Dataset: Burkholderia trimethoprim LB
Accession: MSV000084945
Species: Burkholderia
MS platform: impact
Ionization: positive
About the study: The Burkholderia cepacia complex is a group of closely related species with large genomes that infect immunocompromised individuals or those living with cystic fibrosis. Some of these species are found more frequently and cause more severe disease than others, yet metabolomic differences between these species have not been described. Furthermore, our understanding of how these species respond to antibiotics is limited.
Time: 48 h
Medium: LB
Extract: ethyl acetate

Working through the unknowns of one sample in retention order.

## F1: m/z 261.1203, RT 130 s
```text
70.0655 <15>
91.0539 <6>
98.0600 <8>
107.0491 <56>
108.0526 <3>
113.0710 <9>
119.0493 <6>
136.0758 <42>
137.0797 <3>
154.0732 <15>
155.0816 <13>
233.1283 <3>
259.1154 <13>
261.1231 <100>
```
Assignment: [M+H]+ of C14H16N2O3; probably cyclo(tyrosyl-prolyl), O=C1NC(Cc2ccc(O)cc2)C(=O)N2CCCC12 or a near isomer. Estimated probability 0.89.
Fragment ions: m/z 70.0655 C4H8N+ (C10H9NO3 lost) | m/z 91.0539 C7H7+ (C7H10N2O3 lost) | m/z 98.0600 C5H8NO+ (C9H9NO2 lost) | m/z 107.0491 C7H7O+ (C7H10N2O2 lost) | m/z 113.0710 C5H9N2O+ (C9H8O2 lost) | m/z 119.0493 C8H7O+ (C6H10N2O2 lost) | m/z 136.0758 C8H10NO+ (C6H7NO2 lost) | m/z 154.0732 C7H10N2O2+• | m/z 155.0816 C7H11N2O2+ (C7H6O lost) | m/z 233.1283 C13H17N2O2+ (CO lost) | m/z 261.1231 C14H17N2O3+ precursor
Ranked candidates for C14H16N2O3 [M+H]+: cyclo(tyrosyl-prolyl), O=C1NC(Cc2ccc(O)cc2)C(=O)N2CCCC12: 89% | something else: 11%

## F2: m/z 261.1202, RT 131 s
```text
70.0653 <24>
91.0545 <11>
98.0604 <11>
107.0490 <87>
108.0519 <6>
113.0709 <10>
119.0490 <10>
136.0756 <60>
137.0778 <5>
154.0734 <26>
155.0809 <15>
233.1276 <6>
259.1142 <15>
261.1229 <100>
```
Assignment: [M+H]+ of C14H16N2O3; probably cyclo(tyrosyl-prolyl), O=C1NC(Cc2ccc(O)cc2)C(=O)N2CCCC12 or a near isomer. Estimated probability 0.89.
Fragment ions: m/z 70.0653 C4H8N+ (C10H9NO3 lost) | m/z 91.0545 C7H7+ (C7H10N2O3 lost) | m/z 98.0604 C5H8NO+ (C9H9NO2 lost) | m/z 107.0490 C7H7O+ (C7H10N2O2 lost) | m/z 113.0709 C5H9N2O+ (C9H8O2 lost) | m/z 119.0490 C8H7O+ (C6H10N2O2 lost) | m/z 136.0756 C8H10NO+ (C6H7NO2 lost) | m/z 154.0734 C7H10N2O2+• | m/z 155.0809 C7H11N2O2+ (C7H6O lost) | m/z 233.1276 C13H17N2O2+ (CO lost) | m/z 261.1229 C14H17N2O3+ precursor
Ranked candidates for C14H16N2O3 [M+H]+: cyclo(tyrosyl-prolyl), O=C1NC(Cc2ccc(O)cc2)C(=O)N2CCCC12: 89% | something else: 11%

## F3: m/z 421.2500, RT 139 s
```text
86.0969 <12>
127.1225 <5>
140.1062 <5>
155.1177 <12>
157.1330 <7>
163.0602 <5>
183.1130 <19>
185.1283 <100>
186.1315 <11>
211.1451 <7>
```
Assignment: Tentative formulas, best first: C19H37N2O8+ (score 0.61, explains 91%). Under C19H37N2O8+: main product ions: 211.1451 C11H19N2O2+, 185.1283 C9H17N2O2+, 183.1130 C9H15N2O2+, 163.0602 C6H11O5+, 157.1330 C8H17N2O+, 155.1177 C8H15N2O+, 140.1062 C8H14NO+, 127.1225 C7H15N2+, 86.0969 C5H12N+.
